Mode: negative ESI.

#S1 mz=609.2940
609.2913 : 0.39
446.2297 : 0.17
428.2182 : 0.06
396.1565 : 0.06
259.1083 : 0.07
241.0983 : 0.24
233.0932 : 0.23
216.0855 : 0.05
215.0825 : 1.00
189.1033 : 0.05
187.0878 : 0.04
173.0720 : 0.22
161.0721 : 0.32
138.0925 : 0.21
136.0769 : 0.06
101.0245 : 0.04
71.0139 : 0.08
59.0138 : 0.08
Tentative composition C32H41N4O8-. Collision energy 27.5.
Fragment ions: m/z 59.0138 C2H3O2-; m/z 71.0139 C3H3O2-; m/z 101.0245 C4H5O3-; m/z 136.0769 C8H10NO-; m/z 138.0925 C8H12NO-; m/z 161.0721 C9H9N2O-; m/z 173.0720 C10H9N2O-; m/z 187.0878 C11H11N2O-; m/z 189.1033 C11H13N2O-; m/z 215.0825 C12H11N2O2-; m/z 233.0932 C12H13N2O3-; m/z 241.0983 C14H13N2O2-; m/z 396.1565 C21H22N3O5-; m/z 446.2297 C23H32N3O6-; m/z 609.2913 C32H41N4O8- (precursor)

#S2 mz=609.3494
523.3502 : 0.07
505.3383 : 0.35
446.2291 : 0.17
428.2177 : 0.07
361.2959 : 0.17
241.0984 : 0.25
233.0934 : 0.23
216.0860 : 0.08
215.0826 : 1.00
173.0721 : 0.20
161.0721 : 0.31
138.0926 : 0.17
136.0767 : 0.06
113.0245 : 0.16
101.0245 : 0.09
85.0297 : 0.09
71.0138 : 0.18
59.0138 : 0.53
Small ions: 138.0926 C8H12NO-, 113.0245 C5H5O3-, 101.0245 C4H5O3-, 85.0297 C4H5O2-, 71.0138 C3H3O2-, 59.0138 C2H3O2-. No formula scored well. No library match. Collision energy 27.5.

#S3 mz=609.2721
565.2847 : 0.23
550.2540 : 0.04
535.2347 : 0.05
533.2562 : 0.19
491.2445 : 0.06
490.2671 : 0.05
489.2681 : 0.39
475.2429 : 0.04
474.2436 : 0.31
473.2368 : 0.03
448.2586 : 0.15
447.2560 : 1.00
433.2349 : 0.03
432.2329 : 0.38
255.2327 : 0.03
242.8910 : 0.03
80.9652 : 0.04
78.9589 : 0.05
Tentative composition C35H37N4O6-. Collision energy 27.5.
Fragment ions: m/z 489.2681 C32H33N4O-; m/z 533.2562 C33H33N4O3- (loss of C2H4O3); m/z 535.2347 C32H31N4O4- (loss of C3H6O2); m/z 565.2847 C34H37N4O4- (loss of CO2)

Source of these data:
Organism listed for the study: Lygodium japonicum
Instrument: Q Exactive
Data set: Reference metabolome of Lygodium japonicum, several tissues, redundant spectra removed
